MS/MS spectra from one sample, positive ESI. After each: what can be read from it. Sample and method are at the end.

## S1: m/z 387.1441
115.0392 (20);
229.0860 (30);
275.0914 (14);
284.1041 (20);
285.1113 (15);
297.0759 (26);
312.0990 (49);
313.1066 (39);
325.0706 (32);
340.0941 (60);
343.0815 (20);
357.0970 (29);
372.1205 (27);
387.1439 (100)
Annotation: By mass alone: 115.0392 C5H7O3+. No confident formula. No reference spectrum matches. RT 373 s.

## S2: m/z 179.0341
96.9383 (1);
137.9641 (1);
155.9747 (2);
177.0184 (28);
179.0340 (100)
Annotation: No confident formula. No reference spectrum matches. RT 374 s.

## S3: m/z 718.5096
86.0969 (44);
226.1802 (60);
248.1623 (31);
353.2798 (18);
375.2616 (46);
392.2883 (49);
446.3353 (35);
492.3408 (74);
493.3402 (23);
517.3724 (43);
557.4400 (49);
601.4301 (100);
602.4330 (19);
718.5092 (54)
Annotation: By mass alone: 86.0969 C5H12N+. No confident formula. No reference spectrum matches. RT 374 s.

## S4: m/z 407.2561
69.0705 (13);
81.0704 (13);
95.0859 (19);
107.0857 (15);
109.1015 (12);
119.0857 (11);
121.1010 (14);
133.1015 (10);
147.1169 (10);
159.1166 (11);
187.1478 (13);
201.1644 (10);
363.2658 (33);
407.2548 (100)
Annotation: By mass alone: 159.1166 C12H15+, 147.1169 C11H15+, 133.1015 C10H13+, 119.0857 C9H11+, 109.1015 C8H13+, 107.0857 C8H11+, 95.0859 C7H11+, 81.0704 C6H9+, 69.0705 C5H9+. No confident formula. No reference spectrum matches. RT 375 s.

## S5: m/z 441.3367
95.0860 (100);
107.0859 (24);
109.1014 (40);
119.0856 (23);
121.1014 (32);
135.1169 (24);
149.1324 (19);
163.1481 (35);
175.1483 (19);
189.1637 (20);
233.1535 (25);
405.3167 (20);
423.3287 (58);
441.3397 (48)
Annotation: By mass alone: 163.1481 C12H19+, 149.1324 C11H17+, 119.0856 C9H11+, 109.1014 C8H13+, 107.0859 C8H11+, 95.0860 C7H11+. No confident formula. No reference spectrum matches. RT 375 s.

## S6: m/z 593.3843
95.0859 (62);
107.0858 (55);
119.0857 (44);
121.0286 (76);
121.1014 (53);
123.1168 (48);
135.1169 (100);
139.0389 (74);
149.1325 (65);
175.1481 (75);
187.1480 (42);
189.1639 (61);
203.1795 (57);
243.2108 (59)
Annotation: By mass alone: 149.1325 C11H17+, 123.1168 C9H15+, 119.0857 C9H11+, 107.0858 C8H11+, 95.0859 C7H11+. No confident formula. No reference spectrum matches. RT 376 s.

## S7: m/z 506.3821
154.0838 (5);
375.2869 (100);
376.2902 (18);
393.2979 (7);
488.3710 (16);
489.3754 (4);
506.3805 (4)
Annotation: No confident formula. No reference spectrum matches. RT 376 s.

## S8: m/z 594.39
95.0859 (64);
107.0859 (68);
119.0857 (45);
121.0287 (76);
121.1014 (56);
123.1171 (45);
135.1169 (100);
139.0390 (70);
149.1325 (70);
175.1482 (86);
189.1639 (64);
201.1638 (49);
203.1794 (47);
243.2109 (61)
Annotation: By mass alone: 149.1325 C11H17+, 139.0390 C7H7O3+, 123.1171 C9H15+, 119.0857 C9H11+, 107.0859 C8H11+, 95.0859 C7H11+. No confident formula. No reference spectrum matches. RT 376 s.

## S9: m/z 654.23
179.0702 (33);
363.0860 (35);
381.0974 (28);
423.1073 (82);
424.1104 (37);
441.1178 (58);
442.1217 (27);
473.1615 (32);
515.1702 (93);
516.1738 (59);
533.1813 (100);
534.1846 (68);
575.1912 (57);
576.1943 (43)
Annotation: No confident formula. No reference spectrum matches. RT 380 s.

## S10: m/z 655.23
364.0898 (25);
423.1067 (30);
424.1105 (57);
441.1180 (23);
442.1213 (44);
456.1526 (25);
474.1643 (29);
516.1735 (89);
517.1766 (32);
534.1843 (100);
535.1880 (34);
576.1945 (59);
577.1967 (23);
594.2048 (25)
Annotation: No confident formula. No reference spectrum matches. RT 380 s.

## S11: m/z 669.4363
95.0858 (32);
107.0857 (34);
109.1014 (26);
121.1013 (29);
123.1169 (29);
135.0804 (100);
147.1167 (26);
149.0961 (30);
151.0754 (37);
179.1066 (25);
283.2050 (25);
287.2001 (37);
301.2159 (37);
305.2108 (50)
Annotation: By mass alone: 149.0961 C10H13O+, 147.1167 C11H15+, 135.0804 C9H11O+, 123.1169 C9H15+, 109.1014 C8H13+, 107.0857 C8H11+, 95.0858 C7H11+. No confident formula. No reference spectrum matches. RT 381 s.

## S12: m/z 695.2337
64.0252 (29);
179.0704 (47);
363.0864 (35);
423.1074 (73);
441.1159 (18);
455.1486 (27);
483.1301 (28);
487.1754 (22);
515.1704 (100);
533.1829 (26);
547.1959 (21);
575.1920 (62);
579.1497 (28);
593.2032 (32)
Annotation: No confident formula. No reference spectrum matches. RT 381 s.

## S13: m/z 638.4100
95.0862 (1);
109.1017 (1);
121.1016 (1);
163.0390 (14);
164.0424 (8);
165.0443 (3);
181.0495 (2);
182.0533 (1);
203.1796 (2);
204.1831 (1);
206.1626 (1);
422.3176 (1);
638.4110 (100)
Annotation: By mass alone: 109.1017 C8H13+, 95.0862 C7H11+. No confident formula. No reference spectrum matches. RT 382 s.

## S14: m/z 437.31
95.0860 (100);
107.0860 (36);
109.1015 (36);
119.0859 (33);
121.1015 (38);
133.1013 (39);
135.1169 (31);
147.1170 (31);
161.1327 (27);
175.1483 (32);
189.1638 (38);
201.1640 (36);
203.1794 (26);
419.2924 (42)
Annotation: By mass alone: 161.1327 C12H17+, 147.1170 C11H15+, 133.1013 C10H13+, 119.0859 C9H11+, 109.1015 C8H13+, 107.0860 C8H11+, 95.0860 C7H11+. No confident formula. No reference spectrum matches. RT 382 s.

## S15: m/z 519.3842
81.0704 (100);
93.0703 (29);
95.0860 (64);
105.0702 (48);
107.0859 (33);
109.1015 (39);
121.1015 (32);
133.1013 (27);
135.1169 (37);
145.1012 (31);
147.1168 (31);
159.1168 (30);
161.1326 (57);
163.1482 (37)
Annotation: By mass alone: 163.1482 C12H19+, 161.1326 C12H17+, 159.1168 C12H15+, 147.1168 C11H15+, 145.1012 C11H13+, 133.1013 C10H13+, 109.1015 C8H13+, 107.0859 C8H11+, 105.0702 C8H9+, 95.0860 C7H11+, 93.0703 C7H9+, 81.0704 C6H9+. No confident formula. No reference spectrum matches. RT 383 s.

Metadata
Organism or sample type: Euphorbiaceae
MS platform: Q-Exactive Plus
Preparation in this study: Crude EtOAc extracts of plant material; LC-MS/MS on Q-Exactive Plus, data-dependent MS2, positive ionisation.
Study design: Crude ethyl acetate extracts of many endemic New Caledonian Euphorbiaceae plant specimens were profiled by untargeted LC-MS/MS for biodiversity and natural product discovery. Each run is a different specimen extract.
Sample metadata: method: Q-Exactive Plus, ddMS2, positive mode; extract: ethyl acetate; setting: New Caledonia; material: plant crude extract
Project: New Caledonian Euphorbiaceae part2
Repository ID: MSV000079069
